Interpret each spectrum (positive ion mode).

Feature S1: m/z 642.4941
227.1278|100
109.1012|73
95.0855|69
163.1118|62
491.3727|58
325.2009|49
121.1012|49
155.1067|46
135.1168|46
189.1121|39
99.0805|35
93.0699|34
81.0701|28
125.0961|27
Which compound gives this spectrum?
C36H68NO8+; most likely C36H64O8 as [M+NH4]+. No structure assigned. (p = 0.89). It comes off at 9.2 min.
Fragment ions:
  81.0701 C6H9+
  93.0699 C7H9+
  95.0855 C7H11+
  99.0805 C6H11O+
  109.1012 C8H13+
  121.1012 C9H13+
  125.0961 C8H13O+
  135.1168 C10H15+
  155.1067 C9H15O2+
  163.1118 C11H15O+
  189.1121 C9H17O4+
  227.1278 C12H19O4+
  325.2009 C18H29O5+

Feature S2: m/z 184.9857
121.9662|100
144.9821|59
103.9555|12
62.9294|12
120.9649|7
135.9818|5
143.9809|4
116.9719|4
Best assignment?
Likely inorganic or metal-containing ion. (p = 0.80). It comes off at 9.3 min.

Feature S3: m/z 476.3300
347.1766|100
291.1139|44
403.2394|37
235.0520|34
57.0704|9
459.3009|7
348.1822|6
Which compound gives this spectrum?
Tentatively bis(2,4-ditert-butylphenyl) hydrogen phosphite, CC(C)(C)c1ccc(OP(O)Oc2ccc(C(C)(C)C)cc2C(C)(C)C)c(C(C)(C)C)c1 (C28H43O3P, [M+NH4]+). Class: Benzene and substituted derivatives. (p = 0.57). It comes off at 9.2 min.
Fragment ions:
  57.0704 C4H9+
  235.0520 C12H12O3P+
  291.1139 C16H20O3P+ loss of C12H27N
  347.1766 C20H28O3P+ loss of C8H19N
  403.2394 C24H36O3P+ loss of C4H11N
  459.3009 C28H44O3P+ loss of NH3
Ranked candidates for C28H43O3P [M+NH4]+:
  bis(2,4-ditert-butylphenyl) hydrogen phosphite, CC(C)(C)c1ccc(OP(O)Oc2ccc(C(C)(C)C)cc2C(C)(C)C)c(C(C)(C)C)c1 0.57
  something else 0.43

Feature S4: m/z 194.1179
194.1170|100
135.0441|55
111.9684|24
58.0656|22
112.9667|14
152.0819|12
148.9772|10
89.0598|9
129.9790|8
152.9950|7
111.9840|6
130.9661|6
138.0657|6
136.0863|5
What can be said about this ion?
Composition C11H16NO2+; not identified further. It comes off at 9.3 min.

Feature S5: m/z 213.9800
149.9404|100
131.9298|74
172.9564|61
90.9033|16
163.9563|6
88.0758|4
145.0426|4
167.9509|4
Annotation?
Likely inorganic or metal-containing ion. (p = 0.80). It comes off at 9.3 min.

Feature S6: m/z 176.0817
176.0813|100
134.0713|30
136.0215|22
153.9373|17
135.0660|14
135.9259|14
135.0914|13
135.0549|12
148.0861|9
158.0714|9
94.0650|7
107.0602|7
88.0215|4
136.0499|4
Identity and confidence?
Composition C9H10N3O+; not identified further. It comes off at 9.3 min.

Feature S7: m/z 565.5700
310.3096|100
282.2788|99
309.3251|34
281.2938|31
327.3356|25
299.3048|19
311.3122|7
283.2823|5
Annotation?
Likely N-[2-(hexadecanoylamino)ethyl]octadecanamide, CCCCCCCCCCCCCCCCCC(=O)NCCNC(=O)CCCCCCCCCCCCCCC or a close isomer (C36H72N2O2, [M+H]+). Class: Fatty Acyls. (p = 0.73). It comes off at 9.4 min.
Fragment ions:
  282.2788 C18H36NO+
  299.3048 C18H39N2O+
  309.3251 C20H41N2+
  310.3096 C20H40NO+
  327.3356 C20H43N2O+
Ranked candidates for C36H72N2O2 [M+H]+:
  N-[2-(hexadecanoylamino)ethyl]octadecanamide, CCCCCCCCCCCCCCCCCC(=O)NCCNC(=O)CCCCCCCCCCCCCCC 0.73
  something else 0.27

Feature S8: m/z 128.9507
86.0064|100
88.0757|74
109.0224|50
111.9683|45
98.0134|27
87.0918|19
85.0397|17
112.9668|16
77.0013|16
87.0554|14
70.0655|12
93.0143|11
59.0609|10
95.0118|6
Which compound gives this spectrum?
Formula: undetermined. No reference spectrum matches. It comes off at 9.3 min.

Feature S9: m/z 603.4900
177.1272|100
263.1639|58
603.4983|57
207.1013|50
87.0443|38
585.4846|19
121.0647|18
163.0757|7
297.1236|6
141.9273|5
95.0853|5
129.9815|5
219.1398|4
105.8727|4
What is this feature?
Fragments with one fitting formula: 121.0647 C8H9O+, 87.0443 C4H7O2+. Formula candidates: C38H68O3P+, score 0.89. Top candidate: [M+H]+ of C38H67O3P. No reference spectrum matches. It comes off at 9.3 min.

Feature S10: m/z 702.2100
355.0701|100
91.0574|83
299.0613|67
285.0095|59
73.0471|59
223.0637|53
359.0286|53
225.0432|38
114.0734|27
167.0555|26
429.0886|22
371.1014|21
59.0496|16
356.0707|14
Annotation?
Likely siloxane background ion. (p = 0.95). It comes off at 9.3 min.

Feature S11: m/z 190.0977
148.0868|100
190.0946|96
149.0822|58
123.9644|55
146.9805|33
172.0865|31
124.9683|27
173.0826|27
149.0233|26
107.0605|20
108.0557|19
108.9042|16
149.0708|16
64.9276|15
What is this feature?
Mass differences fit H2O to 172.0865, C2H2O to 148.0868. Fragments with one fitting formula: 172.0865 C10H10N3+, 149.0822 C7H9N4+, 148.0868 C8H10N3+, 108.0557 C5H6N3+, 107.0605 C6H7N2+. Formula: undetermined. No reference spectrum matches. It comes off at 9.3 min.

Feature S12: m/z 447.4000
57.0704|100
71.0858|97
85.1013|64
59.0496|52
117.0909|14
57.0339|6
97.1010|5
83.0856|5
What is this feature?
Fragments with one fitting formula: 117.0909 C6H13O2+, 85.1013 C6H13+, 71.0858 C5H11+, 59.0496 C3H7O+, 57.0704 C4H9+, 57.0339 C3H5O+. Formula candidates: C33H51+, score 0.30. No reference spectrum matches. It comes off at 9.3 min.

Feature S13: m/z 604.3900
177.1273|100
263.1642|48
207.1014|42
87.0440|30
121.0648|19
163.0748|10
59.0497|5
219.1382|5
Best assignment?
Formula candidates: C27H58NO13+, score 0.72. Top candidate: [M+NH4]+ of C27H54O13. If C27H58NO13+: fragment formulas: 263.1642 C16H23O3+, 219.1382 C14H19O2+, 207.1014 C12H15O3+, 177.1273 C12H17O+, 163.0748 C10H11O2+, 121.0648 C8H9O+, 87.0440 C4H7O2+, 59.0497 C3H7O+. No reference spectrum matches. It comes off at 9.3 min.

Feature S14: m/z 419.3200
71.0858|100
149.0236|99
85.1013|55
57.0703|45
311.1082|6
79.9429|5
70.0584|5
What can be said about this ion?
Fragments with one fitting formula: 85.1013 C6H13+, 71.0858 C5H11+, 57.0703 C4H9+. Formula: undetermined. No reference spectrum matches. It comes off at 9.4 min.

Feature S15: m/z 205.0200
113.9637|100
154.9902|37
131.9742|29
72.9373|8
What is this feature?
Likely inorganic or metal-containing ion. (p = 0.80). It comes off at 9.3 min.

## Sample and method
Organism: Mus musculus
Mass spectrometer: Q Exactive
Study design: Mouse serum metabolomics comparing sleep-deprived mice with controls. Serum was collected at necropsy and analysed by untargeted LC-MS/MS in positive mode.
Sample metadata: method: C18 reverse phase, positive mode, Q Exactive; material: serum; extract: methanol-water (4:1); treatment: sleep deprivation; strain: C57BL/6N
Study: ONR Primary - plasma
Tags: sleep, GNPS, plasma, metabolomics
